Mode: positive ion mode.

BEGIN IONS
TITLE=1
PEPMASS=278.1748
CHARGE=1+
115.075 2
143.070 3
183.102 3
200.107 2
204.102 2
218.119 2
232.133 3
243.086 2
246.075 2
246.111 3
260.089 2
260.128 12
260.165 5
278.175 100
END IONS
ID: Small ions: 143.070 C7H11O3+, 115.075 C6H11O2+. Retention time: 206 s.

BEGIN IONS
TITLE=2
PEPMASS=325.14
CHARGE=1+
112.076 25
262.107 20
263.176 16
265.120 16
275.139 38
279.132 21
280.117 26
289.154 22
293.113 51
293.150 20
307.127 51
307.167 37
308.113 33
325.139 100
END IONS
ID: Small ions: 112.076 C6H10NO+. Retention time: 204 s.

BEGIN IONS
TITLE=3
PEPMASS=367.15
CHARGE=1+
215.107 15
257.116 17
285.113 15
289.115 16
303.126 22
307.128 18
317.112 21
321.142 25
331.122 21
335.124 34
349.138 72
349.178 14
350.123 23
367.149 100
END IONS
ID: No annotation. Retention time: 198 s.

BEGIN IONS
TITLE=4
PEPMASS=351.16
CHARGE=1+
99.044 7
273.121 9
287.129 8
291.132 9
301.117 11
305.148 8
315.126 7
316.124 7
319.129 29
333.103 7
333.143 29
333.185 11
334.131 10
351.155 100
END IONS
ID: Reads as calcium adduct ion (CaC16H27N2O4+). Retention time: 219 s.

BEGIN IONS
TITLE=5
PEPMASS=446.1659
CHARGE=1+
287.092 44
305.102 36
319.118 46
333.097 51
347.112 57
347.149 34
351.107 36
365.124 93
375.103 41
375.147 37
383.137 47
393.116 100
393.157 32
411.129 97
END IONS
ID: No annotation. Retention time: 208 s.

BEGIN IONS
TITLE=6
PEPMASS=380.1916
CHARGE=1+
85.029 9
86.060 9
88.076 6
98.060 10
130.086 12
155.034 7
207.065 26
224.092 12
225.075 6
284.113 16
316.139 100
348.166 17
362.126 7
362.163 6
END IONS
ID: Small ions: 155.034 C7H7O4+, 130.086 C6H12NO2+, 98.060 C5H8NO+, 88.076 C4H10NO+, 86.060 C4H8NO+, 85.029 C4H5O2+. Retention time: 216 s.

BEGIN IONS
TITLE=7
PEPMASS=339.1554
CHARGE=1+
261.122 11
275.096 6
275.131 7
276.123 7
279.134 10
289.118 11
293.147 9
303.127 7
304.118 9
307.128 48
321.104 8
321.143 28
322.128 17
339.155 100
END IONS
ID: Unknown. Retention time: 204 s.

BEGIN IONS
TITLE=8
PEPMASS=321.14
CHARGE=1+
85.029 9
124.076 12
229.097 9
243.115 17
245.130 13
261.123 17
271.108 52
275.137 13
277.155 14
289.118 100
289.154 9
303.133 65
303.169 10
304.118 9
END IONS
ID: Likely metal adduct ion. Retention time: 206 s.

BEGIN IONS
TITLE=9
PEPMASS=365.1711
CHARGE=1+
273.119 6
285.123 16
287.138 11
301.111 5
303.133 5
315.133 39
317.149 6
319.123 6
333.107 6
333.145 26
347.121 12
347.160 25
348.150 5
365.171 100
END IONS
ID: Not annotated. Retention time: 210 s.

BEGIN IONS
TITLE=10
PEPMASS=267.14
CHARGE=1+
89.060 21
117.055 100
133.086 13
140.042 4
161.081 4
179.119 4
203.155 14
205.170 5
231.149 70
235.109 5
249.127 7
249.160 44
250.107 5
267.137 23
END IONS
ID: Small ions: 89.060 C4H9O2+. Often a marker: 89.060 (polyethylene glycol unit); isomers are possible. Retention time: 202 s.

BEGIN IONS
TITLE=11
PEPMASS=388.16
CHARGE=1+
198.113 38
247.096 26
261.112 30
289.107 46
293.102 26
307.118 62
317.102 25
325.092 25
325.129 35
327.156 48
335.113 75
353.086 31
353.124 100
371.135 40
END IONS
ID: Not annotated. Retention time: 199 s.

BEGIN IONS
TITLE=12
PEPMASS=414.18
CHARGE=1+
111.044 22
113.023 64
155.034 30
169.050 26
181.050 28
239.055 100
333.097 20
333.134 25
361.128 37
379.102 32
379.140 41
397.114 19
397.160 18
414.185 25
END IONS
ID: Likely metal adduct ion. A better scan would help confirm this. Retention time: 209 s.

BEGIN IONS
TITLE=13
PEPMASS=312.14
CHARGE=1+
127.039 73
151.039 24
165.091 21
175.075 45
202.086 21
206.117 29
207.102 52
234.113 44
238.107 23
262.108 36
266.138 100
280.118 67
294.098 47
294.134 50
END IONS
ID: Small ions: 127.039 C6H7O3+. Retention time: 215 s.

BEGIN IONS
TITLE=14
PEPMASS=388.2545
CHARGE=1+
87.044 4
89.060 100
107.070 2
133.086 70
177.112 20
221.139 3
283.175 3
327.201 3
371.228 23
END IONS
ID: Small ions: 133.086 C6H13O3+, 89.060 C4H9O2+. Often a marker: 133.086 (polyethylene glycol unit), 89.060 (polyethylene glycol unit); isomers are possible. Retention time: 214 s.

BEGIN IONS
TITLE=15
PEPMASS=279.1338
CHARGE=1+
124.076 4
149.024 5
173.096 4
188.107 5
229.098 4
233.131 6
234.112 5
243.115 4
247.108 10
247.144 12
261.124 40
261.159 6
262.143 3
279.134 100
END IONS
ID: Small ions: 124.076 C7H10NO+. Retention time: 214 s.

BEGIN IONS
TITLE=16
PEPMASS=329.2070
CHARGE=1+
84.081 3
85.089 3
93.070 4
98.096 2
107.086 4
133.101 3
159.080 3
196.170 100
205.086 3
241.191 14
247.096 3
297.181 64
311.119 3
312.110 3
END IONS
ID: Not annotated. Retention time: 210 s.

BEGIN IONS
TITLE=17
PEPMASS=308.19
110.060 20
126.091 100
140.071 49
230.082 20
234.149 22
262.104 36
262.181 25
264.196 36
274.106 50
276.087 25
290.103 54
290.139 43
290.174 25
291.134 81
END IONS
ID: Unknown. Retention time: 199 s.

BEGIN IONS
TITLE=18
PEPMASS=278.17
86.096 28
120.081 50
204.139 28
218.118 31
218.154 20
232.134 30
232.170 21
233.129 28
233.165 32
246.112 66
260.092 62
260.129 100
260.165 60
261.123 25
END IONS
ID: Small ions: 120.081 C8H10N+, 86.096 C5H12N+. Often a marker: 120.081 (phenylalanine immonium), 86.096 (leucine or isoleucine immonium); isomers are possible. Retention time: 200 s.

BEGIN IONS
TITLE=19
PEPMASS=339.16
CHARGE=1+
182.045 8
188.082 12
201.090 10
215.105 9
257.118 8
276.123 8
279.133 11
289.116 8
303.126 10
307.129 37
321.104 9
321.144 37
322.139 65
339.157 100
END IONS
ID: Reads as calcium adduct ion (CaC15H27N2O4+). Retention time: 212 s.

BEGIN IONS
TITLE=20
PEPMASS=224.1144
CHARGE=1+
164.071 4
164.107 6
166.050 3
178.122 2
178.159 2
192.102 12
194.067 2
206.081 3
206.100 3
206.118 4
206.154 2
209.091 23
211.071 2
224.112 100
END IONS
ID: Small ions: 164.107 C10H14NO+. Retention time: 203 s.

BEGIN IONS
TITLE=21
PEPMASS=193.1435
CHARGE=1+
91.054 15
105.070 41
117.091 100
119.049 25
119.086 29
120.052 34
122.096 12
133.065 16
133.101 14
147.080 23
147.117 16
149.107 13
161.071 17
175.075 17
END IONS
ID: Small ions: 149.107 C9H13N2+, 122.096 C8H12N+, 117.091 C6H13O2+. Retention time: 203 s.

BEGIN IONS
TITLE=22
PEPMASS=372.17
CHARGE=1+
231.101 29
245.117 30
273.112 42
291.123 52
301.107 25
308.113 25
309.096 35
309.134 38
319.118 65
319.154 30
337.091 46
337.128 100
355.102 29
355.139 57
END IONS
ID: Likely metal adduct ion. Retention time: 210 s.

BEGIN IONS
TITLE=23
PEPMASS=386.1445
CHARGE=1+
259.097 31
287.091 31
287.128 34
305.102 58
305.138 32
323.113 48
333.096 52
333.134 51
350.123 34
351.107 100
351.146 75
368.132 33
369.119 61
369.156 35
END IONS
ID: No annotation. Retention time: 202 s.

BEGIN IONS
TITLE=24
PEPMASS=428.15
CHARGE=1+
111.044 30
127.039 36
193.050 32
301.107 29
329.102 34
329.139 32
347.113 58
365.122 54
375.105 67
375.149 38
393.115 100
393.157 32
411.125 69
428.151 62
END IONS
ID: Likely metal adduct ion. Retention time: 199 s.

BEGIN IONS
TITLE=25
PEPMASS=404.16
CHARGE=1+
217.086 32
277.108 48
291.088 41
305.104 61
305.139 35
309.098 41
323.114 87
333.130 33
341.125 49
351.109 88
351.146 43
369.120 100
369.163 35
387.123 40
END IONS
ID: Likely metal adduct ion. Retention time: 207 s.

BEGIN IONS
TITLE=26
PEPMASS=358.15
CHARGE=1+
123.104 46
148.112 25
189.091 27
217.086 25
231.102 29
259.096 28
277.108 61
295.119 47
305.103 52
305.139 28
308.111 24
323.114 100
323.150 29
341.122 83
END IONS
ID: Small ions: 148.112 C10H14N+. Retention time: 218 s.

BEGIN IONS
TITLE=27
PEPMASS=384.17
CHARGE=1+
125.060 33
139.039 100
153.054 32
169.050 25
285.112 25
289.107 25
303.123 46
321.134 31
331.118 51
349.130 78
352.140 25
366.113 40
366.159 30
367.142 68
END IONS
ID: Small ions: 169.050 C8H9O4+, 153.054 C8H9O3+, 139.039 C7H7O3+, 125.060 C7H9O2+. Retention time: 216 s.

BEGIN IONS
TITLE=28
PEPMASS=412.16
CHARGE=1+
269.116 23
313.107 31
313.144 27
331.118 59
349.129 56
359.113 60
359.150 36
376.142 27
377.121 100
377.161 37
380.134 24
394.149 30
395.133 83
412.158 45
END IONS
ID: No annotation. Retention time: 218 s.

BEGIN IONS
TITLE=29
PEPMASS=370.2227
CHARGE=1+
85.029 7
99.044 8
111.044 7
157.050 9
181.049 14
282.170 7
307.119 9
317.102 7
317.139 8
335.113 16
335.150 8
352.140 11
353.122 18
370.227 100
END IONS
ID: Likely metal adduct ion. Retention time: 207 s.

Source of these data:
Source given for the study: environmental samples
MS platform: Q Exactive
Material: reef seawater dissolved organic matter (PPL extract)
Setting: coral reef, Moorea
Extract: solid-phase extraction (PPL)
Project: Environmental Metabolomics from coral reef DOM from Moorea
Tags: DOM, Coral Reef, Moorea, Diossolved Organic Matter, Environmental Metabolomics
